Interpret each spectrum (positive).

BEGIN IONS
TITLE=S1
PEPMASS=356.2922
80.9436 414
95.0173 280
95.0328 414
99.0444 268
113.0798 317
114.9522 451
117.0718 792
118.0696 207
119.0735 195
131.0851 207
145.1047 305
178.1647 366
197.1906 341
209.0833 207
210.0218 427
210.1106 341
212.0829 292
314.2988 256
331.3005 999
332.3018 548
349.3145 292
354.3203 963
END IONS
Fragments with one fitting formula: 131.0851 C10H11+, 99.0444 C5H7O2+. Formula: undetermined. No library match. RT = 404 s

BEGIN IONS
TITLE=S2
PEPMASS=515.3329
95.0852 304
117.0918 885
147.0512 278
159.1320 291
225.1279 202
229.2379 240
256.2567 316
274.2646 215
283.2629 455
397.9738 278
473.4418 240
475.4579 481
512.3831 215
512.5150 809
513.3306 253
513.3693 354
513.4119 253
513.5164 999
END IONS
Fragments with one fitting formula: 117.0918 C6H13O2+, 95.0852 C7H11+. Formula: undetermined. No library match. RT = 525 s

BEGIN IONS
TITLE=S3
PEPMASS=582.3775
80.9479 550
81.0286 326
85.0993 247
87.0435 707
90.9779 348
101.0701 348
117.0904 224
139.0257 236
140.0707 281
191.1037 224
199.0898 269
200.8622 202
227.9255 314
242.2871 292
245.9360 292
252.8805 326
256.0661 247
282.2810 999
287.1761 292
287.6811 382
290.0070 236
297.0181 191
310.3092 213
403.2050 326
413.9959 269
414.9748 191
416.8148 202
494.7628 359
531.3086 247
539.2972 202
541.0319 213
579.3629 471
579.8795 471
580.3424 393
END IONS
Fragments with one fitting formula: 140.0707 C7H10NO2+, 101.0701 C4H9N2O+, 87.0435 C4H7O2+. Formula: undetermined. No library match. RT = 604 s

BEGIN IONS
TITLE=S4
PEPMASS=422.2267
82.9488 81
90.9763 139
146.9815 896 C2H5NaO4P+
158.9680 66
163.0001 55
164.9890 95
195.1202 61
199.0178 52
203.0243 113
203.0428 75 C6H13NaO4P+
208.9638 66
216.9196 49
217.9286 49
221.0116 78
221.0569 794
222.0595 98
226.9527 81
252.9907 110
298.8539 61
303.1016 52
321.1436 999
322.1499 295
323.1564 61
336.9895 46
363.1667 69
377.3257 55
420.1967 69
END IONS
Ion formula probably C17H38NNaO7P+. Confidence 0.60. RT = 621 s

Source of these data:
Instrument: maXis
Study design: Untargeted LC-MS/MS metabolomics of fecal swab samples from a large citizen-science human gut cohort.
Run type: blank
Project: AmericanGut3K dataset
Tags: Fecal
MassIVE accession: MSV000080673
